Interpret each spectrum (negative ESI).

Spectrum(spectrum="F1", energy=40, precursor_mz=115.0037, peakList=[(51.8997, 11), (59.0135, 17, "C2H3O2- (C2O2 lost)"), (71.0139, 100, "C3H3O2- (CO2 lost)"), (71.0502, 52), (95.9880, 15)])
Interpretation: Tentatively Fumaric acid, O=C(O)C=CC(=O)O or a related isomer (C4H4O4, [M-H]-). The spectrum may be mixed. RT 13.6 min.
Ranked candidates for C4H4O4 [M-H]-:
Fumaric acid, O=C(O)C=CC(=O)O (44%)
something else (56%)

Spectrum(spectrum="F2", energy=40, precursor_mz=130.0875, z="1-", peakList=[(56.2826, 1), (88.0404, 3, "C3H6NO2- (C3H6 lost)"), (130.0874, 100, "C6H12NO2- (precursor)")])
Interpretation: Ion formula C6H12NO2-; adduct and structure open. A better scan would help confirm this. RT 13.6 min.

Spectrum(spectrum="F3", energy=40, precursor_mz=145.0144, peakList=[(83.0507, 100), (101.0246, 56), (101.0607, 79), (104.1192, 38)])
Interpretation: Ion formula probably C5H5O5-. RT 13.7 min.

Spectrum(spectrum="F4", energy=40, precursor_mz=442.0179, peakList=[(78.9592, 100, "O3P- metaphosphate"), (96.9696, 5, "H2O4P- dihydrogen phosphate"), (150.0421, 50, "C5H4N5O-"), (158.9254, 67), (211.0005, 6, "C5H8O7P-"), (221.9292, 5), (310.1621, 5), (317.0815, 6), (368.2541, 5), (392.9258, 6)])
Interpretation: [M-H]- of C10H15N5O11P2, probably Guanosine diphosphate, Nc1nc(=O)c2ncn(C3OC(COP(=O)(O)OP(=O)(O)O)C(O)C3O)c2[nH]1. Likely class: Purine nucleotides. RT 14.2 min.
Ranked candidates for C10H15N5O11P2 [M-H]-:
Guanosine diphosphate, Nc1nc(=O)c2ncn(C3OC(COP(=O)(O)OP(=O)(O)O)C(O)C3O)c2[nH]1 (82%)
something else (18%)

Spectrum(spectrum="F5", energy=40, precursor_mz=130.0511, peakList=[(57.9495, 17), (58.0296, 16, "C2H4NO- (C3H4O2 lost)"), (88.0406, 100, "C3H6NO2- (C2H2O lost)"), (123.1070, 18), (130.0508, 67, "C5H8NO3- (precursor)")])
Interpretation: Tentatively N-acetylalanine, CC(=O)NC(C)C(=O)O or a related isomer (C5H9NO3, [M-H]-). Likely class: Carboxylic acids and derivatives. The spectrum may be mixed. RT 14.5 min.
Ranked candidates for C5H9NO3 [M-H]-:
N-acetylalanine, CC(=O)NC(C)C(=O)O (48%)
2-(1-hydroxyethenylamino)propanoic acid, C=C(O)NC(C)C(=O)O (19%)
N-Acetyl-beta-alanine, CC(=O)NCCC(=O)O (11%)
something else (22%)

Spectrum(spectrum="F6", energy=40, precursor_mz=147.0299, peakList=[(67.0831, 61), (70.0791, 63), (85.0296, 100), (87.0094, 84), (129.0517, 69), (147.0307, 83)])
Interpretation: Ion formula C5H7O5-; adduct and structure open. RT 15.0 min.

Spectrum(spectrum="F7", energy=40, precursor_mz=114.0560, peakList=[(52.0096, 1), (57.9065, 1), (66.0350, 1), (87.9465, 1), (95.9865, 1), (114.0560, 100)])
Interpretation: Likely formula C5H9NO2 ([M-H]-, ion C5H8NO2-). RT 15.7 min.

Spectrum(spectrum="F8", energy=40, precursor_mz=115.0036, peakList=[(57.0703, 13), (59.0137, 34, "C2H3O2- (C2O2 lost)"), (69.9475, 16), (71.0139, 100, "C3H3O2- (CO2 lost)"), (71.0502, 64), (99.0252, 17), (109.0588, 18)])
Interpretation: [M-H-H2O]- of C4H6O5; best candidate, uncertain: Malic acid, O=C(O)CC(O)C(=O)O. Another ion of the same compound would help confirm this. The spectrum may be mixed. RT 15.9 min.

Spectrum(spectrum="F9", energy=40, precursor_mz=147.0663, peakList=[(59.0135, 75, "C2H3O2- (C4H8O2 lost)"), (61.9881, 100), (85.0299, 67, "C4H5O2- (C2H6O2 lost)"), (85.8745, 59), (87.0088, 62, "C3H3O3- (C3H8O lost)"), (99.0087, 54, "C4H3O3- (C2H8O lost)"), (101.0244, 94, "C4H5O3- (C2H6O lost)"), (147.0663, 86, "C6H11O4- (precursor)")])
Interpretation: Ion formula C6H11O4-; adduct and structure open. RT 16.2 min.

Spectrum(spectrum="F10", energy=40, precursor_mz=130.0874, z="1-", peakList=[(57.2059, 1), (88.0404, 3, "C3H6NO2- (C3H6 lost)"), (96.6096, 1), (130.0873, 100, "C6H12NO2- (precursor)")])
Interpretation: Ion formula C6H12NO2-; adduct and structure open. A better scan would help confirm this. RT 16.2 min.

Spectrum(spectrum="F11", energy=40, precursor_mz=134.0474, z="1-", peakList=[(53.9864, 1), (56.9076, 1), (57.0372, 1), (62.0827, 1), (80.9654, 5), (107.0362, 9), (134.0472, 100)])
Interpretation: Ion formula probably C5H4N5-. RT 16.3 min.

Spectrum(spectrum="F12", energy=40, precursor_mz=130.0509, peakList=[(88.0407, 100, "C3H6NO2- (C2H2O lost)"), (112.0399, 18, "C5H6NO2- (H2O lost)"), (130.0513, 37, "C5H8NO3- (precursor)")])
Interpretation: Likely formula C5H9NO3 ([M-H]-, ion C5H8NO3-). Likely class: Carboxylic acids and derivatives. A better scan would help confirm this. The spectrum may be mixed. RT 16.5 min.
Ranked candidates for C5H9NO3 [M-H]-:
N-Acetyl-beta-alanine, CC(=O)NCCC(=O)O (30%)
2-(1-hydroxyethenylamino)propanoic acid, C=C(O)NC(C)C(=O)O (9%)
N-acetylalanine, CC(=O)NC(C)C(=O)O (7%)
N-(2-hydroxy-3-oxopropyl)acetamide, CC(=O)NCC(O)C=O (in silico) (3%)
something else (51%)

Spectrum(spectrum="F13", energy=40, precursor_mz=115.0038, peakList=[(59.0135, 20, "C2H3O2- (C2O2 lost)"), (71.0139, 100, "C3H3O2- (CO2 lost)"), (71.0502, 43), (103.9931, 13), (115.0036, 25, "C4H3O4- (precursor)")])
Interpretation: Tentatively Fumaric acid, O=C(O)C=CC(=O)O or a related isomer (C4H4O4, [M-H]-). The spectrum may be mixed. RT 17.1 min.
Ranked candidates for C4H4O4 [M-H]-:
Fumaric acid, O=C(O)C=CC(=O)O (45%)
something else (55%)

Spectrum(spectrum="F14", energy=40, precursor_mz=104.0352, peakList=[(57.3463, 39), (60.5807, 33), (63.2044, 34), (72.0092, 100, "C2H2NO2- (CH4O lost)"), (74.0248, 55, "C2H4NO2- (CH2O lost)"), (97.5148, 46), (104.0349, 57, "C3H6NO3- (precursor)")])
Interpretation: Tentatively SERINE, NC(CO)C(=O)O or a related isomer (C3H7NO3, [M-H]-). Likely class: Carboxylic acids and derivatives. RT 17.3 min.
Ranked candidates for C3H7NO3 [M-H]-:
SERINE, NC(CO)C(=O)O (44%)
something else (56%)

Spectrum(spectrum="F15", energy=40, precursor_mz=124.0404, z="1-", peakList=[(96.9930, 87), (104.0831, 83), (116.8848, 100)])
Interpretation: Ion formula C6H6NO2-; adduct and structure open. Some main peaks are unassigned, so the spectrum may be mixed. RT 17.8 min.

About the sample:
Organism: Homo sapiens
Mass spectrometer: Thermo Q Exactive Plus Orbitrap
Preparation in this study: CD163 magnetic bead isolation of myeloid cells, dried, reconstituted in 50% acetonitrile; HILIC XBridge Amide column, Q Exactive Plus, positive/negative polarity switching, m/z 70-850.
Clinical group: glioblastoma
Material: tumor-infiltrating myeloid cells
This injection: treatment: Tumor; chromatography: HILIC; Water''s Xbridge amide (100 x 3mm, 3.5 um)
Title: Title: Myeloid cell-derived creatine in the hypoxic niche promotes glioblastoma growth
